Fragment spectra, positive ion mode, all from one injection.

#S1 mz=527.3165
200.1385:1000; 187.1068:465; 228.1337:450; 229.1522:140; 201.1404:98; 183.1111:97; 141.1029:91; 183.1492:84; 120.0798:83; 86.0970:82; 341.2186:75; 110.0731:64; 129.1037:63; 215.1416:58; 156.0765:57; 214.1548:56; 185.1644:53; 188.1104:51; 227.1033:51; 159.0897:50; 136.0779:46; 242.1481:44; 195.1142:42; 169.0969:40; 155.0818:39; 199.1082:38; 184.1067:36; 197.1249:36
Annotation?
Best ion formula, uncertain: C24H43N6O7+. Eluted at 3.3 min.

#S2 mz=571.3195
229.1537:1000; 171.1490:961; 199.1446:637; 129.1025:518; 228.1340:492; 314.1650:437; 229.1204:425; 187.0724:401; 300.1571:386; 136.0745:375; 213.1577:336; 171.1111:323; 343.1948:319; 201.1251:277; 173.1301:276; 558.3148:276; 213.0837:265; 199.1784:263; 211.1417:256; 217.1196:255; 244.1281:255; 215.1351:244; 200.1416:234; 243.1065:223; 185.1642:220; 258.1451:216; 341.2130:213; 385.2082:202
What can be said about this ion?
Small ions: 171.1490 C9H19N2O+, 129.1025 C6H13N2O+. Eluted at 3.5 min.

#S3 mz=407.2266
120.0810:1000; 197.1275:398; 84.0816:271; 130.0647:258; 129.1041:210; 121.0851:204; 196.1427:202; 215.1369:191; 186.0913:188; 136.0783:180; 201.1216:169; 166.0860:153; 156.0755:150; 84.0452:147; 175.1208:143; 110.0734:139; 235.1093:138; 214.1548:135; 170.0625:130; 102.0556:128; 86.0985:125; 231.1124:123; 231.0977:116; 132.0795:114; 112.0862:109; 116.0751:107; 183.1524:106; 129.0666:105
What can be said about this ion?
Main product ions: 197.1275 C10H17N2O2+, 120.0810 C8H10N+. Best ion formula, uncertain: C20H31N4O5+. Eluted at 3.6 min.

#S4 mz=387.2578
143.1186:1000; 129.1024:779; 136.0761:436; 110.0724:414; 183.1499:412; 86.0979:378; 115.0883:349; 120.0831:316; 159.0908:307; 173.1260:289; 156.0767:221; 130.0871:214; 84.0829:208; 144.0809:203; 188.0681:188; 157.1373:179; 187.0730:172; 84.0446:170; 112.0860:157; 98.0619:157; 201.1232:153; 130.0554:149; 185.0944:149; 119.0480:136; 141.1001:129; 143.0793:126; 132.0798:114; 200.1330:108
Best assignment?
Small ions: 156.0767 C6H10N3O2+, 136.0761 C8H10NO+, 129.1024 C6H13N2O+. Often a marker: 136.0761 (tyrosine immonium); isomers are possible. Eluted at 3.3 min.

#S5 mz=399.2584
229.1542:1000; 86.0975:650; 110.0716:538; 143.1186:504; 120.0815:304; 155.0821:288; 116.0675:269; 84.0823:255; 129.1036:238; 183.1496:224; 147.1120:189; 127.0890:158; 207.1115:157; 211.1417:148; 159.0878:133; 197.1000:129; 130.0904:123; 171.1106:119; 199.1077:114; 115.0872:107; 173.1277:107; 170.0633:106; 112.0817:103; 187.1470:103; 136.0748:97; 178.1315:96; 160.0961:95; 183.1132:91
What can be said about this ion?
Fragment formulas: 229.1542 C11H21N2O3+, 143.1186 C7H15N2O+, 120.0815 C8H10N+, 110.0716 C5H8N3+. Likely formula C19H34N4O5 ([M+H]+, ion C19H35N4O5+). Eluted at 3.5 min.
Candidates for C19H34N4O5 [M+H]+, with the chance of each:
0.15 CCC(C)C(NC(=O)C1CCCN1C(=O)C(NC(=O)C(C)N)C(C)C)C(=O)O
0.03 CCC(C)C(NC(=O)CN)C(=O)NC(C(=O)N1CCCC1C(=O)O)C(C)CC (in silico)
0.82 not listed

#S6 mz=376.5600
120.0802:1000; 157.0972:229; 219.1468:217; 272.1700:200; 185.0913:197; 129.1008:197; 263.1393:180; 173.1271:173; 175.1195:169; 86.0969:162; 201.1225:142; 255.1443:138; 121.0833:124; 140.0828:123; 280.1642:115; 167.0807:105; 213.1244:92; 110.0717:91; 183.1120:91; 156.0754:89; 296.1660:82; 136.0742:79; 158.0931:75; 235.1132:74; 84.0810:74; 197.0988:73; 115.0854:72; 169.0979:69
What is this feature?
Small ions: 157.0972 C7H13N2O2+, 120.0802 C8H10N+, 86.0969 C5H12N+. Often a marker: 120.0802 (phenylalanine immonium), 86.0969 (leucine or isoleucine immonium); isomers are possible. Eluted at 3.5 min.

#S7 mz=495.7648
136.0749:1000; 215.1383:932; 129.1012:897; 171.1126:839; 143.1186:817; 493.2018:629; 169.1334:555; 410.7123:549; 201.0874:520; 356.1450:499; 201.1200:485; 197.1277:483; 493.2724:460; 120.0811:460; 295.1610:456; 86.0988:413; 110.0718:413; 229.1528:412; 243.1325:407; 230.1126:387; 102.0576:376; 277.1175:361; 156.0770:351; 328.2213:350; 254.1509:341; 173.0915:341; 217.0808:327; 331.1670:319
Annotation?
Small ions: 171.1126 C8H15N2O2+, 169.1334 C9H17N2O+, 120.0811 C8H10N+. Often a marker: 120.0811 (phenylalanine immonium); isomers are possible. Eluted at 3.2 min.

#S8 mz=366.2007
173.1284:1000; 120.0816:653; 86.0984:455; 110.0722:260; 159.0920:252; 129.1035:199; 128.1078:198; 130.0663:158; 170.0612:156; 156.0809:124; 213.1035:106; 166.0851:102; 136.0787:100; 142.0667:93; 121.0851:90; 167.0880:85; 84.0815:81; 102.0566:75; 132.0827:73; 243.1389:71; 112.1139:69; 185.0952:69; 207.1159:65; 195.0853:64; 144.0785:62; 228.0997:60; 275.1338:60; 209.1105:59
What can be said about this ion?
[M+H]+ of C18H27N3O5; a weak lead is Leu-Phe-Ser, CC(C)CC(N)C(=O)NC(Cc1ccccc1)C(=O)NC(CO)C(=O)O or something close to it. Eluted at 3.5 min.

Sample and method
Species: Mus musculus
MS platform: maXis 4G
Preparation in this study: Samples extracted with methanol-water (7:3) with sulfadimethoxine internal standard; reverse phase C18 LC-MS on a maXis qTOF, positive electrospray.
This injection: treatment: glycocholic acid gavage; extract: methanol-water (7:3); material: duodenum
Project: Bile acids gavage experiment
